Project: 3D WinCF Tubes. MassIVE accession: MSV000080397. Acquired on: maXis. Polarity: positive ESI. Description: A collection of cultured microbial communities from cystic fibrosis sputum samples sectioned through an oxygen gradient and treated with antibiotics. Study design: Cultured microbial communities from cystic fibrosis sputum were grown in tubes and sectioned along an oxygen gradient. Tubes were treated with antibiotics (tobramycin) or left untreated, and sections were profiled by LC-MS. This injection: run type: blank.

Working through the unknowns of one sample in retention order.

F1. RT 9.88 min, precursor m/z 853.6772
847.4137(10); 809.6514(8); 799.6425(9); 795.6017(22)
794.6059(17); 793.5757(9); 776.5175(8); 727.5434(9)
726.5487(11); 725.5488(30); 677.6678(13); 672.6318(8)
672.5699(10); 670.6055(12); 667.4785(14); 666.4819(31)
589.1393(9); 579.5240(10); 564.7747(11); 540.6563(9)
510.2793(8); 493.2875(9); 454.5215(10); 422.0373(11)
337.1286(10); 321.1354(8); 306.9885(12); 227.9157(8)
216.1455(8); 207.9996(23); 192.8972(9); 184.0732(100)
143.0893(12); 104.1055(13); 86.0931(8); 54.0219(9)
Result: Best ion formula, uncertain: C49H94N2O7P+.
Peak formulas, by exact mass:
  104.1055: C5H14NO+
  207.9996: C5H7NO6P+
  666.4819: C38H69NO6P+
  667.4785: C37H68N2O6P+
  725.5488: C42H78O7P+
  794.6059: C46H85NO7P+ (C3H9N lost)
  795.6017: C45H84N2O7P+ (C4H10 lost)
  799.6425: C49H88N2O4P+ (3 H2O lost)
  809.6514: C47H90N2O6P+ (C2H4O lost)

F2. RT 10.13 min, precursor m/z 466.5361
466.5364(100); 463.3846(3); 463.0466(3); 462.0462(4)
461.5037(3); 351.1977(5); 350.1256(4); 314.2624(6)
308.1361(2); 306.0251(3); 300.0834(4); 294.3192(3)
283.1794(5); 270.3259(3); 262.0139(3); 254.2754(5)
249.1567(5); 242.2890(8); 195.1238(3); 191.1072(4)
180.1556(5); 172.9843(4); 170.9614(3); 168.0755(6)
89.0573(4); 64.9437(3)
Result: Best ion formula, uncertain: C32H68N+. A better scan would help confirm this.

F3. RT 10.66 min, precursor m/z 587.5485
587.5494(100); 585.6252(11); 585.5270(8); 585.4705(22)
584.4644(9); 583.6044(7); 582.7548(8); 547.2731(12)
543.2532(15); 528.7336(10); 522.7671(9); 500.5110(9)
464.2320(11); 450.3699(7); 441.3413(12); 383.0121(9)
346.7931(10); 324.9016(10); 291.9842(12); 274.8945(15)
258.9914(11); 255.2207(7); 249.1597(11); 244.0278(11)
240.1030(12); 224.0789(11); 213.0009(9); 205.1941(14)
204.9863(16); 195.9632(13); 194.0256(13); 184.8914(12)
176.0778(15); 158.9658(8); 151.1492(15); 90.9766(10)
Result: Best ion formula, uncertain: C36H72N2NaO2+. This ion alone may not settle the call. Some main peaks are unassigned, so the spectrum may be mixed.

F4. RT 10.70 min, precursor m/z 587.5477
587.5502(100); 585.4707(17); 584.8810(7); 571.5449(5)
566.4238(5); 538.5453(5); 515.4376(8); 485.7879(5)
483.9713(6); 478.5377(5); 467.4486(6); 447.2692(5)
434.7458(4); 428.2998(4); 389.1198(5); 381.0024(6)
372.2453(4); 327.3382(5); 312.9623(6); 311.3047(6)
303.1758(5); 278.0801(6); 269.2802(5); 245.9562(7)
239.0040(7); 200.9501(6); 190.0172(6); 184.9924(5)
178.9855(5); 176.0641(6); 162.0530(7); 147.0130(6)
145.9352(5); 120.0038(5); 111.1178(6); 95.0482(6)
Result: Best ion formula, uncertain: C36H72N2NaO2+. This ion alone may not settle the call.

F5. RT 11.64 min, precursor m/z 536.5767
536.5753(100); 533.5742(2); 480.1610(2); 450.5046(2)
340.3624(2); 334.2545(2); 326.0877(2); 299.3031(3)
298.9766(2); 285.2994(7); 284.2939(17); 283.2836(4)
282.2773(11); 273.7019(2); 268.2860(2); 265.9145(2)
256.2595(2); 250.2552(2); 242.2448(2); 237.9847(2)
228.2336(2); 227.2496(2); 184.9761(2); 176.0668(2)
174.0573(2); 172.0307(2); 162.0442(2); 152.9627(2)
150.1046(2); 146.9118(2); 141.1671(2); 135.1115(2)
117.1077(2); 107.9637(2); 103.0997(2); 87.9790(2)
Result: Fragments with one fitting formula: 135.1115 C5H15N2O2+. Ranked ion formulas (unconfirmed): C36H74NO+, score 0.36. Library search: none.
